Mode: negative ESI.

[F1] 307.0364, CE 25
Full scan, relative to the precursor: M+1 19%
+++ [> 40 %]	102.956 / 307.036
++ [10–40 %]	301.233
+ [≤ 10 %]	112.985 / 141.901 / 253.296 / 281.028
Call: Reads as inorganic or metal-containing ion. A better scan would help confirm this. Retention time: 1215 s.

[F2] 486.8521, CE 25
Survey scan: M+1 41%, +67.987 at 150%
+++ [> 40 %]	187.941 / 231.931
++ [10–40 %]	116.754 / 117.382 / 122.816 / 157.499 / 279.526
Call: Reads as inorganic or metal-containing ion. A better scan would help confirm this. Retention time: 1212 s.

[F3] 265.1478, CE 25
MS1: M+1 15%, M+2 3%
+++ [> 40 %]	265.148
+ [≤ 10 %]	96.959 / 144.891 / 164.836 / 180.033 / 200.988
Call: Tentative composition C12H25O4S-. Retention time: 1203 s.

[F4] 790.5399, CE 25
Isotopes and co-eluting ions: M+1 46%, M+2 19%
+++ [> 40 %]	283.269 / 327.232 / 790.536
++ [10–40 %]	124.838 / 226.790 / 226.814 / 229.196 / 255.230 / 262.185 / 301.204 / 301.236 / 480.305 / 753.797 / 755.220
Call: The ion is C45H77NO8P-. A better scan would help confirm this. Retention time: 1204 s.

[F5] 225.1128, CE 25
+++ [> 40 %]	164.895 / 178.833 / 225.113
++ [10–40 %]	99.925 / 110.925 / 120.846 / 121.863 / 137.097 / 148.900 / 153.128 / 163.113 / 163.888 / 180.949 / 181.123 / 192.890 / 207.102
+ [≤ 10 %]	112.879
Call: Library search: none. Formula: undetermined. Mass differences fit H2O to 207.102, CO2 to 181.123. The spectrum may be mixed. Retention time: 1201 s.

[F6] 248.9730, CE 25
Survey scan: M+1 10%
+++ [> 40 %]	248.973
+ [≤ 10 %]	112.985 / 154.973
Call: Reads as inorganic or metal-containing ion. A better scan would help confirm this. Retention time: 1202 s.

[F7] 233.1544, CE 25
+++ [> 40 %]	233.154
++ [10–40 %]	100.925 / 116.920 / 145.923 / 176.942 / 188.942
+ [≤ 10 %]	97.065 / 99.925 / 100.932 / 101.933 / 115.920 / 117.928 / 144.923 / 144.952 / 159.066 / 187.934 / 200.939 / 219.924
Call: Reads as inorganic or metal-containing ion. The spectrum may be mixed. Retention time: 1216 s.

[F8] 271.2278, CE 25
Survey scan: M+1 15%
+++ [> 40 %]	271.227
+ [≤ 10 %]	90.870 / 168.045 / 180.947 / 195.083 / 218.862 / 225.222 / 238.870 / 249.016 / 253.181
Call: Tentative composition C16H31O3-. Retention time: 1199 s.

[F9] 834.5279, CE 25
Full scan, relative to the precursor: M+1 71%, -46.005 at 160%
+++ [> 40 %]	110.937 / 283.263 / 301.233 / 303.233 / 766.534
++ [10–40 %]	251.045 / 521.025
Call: Tentative composition C46H77NO10P-. A better scan would help confirm this. Retention time: 1200 s.

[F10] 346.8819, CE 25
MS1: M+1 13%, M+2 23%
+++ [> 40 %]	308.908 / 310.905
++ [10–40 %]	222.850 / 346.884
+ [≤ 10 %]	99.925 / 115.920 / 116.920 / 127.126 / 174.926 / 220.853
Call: Reads as inorganic or metal-containing ion. Retention time: 1203 s.

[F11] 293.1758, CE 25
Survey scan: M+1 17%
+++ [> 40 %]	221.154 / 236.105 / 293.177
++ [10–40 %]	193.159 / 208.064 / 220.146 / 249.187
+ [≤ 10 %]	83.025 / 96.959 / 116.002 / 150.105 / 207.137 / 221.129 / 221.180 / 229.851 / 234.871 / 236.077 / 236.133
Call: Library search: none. Ranked ion formulas (unconfirmed): C17H25O4- (47% of fragment height). If C17H25O4-: peaks explained: 249.187 C16H25O2-, 221.154 C14H21O2-. Mass differences fit CO2 to 249.187. Retention time: 1201 s.

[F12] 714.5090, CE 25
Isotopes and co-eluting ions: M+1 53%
+++ [> 40 %]	279.232 [C18H31O2-] / 301.223
++ [10–40 %]	107.017 / 218.762 / 255.232 [C16H31O2-] / 278.006 [C8H9NO8P-] / 282.904 / 408.448 / 476.320 / 714.505 [precursor]
Call: Likely formula C39H74NO8P ([M-H]-, ion C39H73NO8P-). A better scan would help confirm this. Retention time: 1206 s.

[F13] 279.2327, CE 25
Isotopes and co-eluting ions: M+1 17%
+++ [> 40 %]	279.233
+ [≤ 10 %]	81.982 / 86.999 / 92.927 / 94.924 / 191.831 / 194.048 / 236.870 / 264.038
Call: Tentative composition C18H31O2-. A better scan would help confirm this. Retention time: 1201 s.

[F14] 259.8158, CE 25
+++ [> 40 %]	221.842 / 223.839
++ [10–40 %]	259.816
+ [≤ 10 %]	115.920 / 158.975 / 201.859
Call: Reads as inorganic or metal-containing ion. Retention time: 1210 s.

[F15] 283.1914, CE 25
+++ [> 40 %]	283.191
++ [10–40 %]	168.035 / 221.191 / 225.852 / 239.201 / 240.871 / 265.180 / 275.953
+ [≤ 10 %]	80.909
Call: Tentative composition C16H27O4-. The spectrum may be mixed. Retention time: 1207 s.

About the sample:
Instrument: Thermo Q Exactive Plus Orbitrap
Run type: pooled QC
Method: negative mode, reversed phase C18
This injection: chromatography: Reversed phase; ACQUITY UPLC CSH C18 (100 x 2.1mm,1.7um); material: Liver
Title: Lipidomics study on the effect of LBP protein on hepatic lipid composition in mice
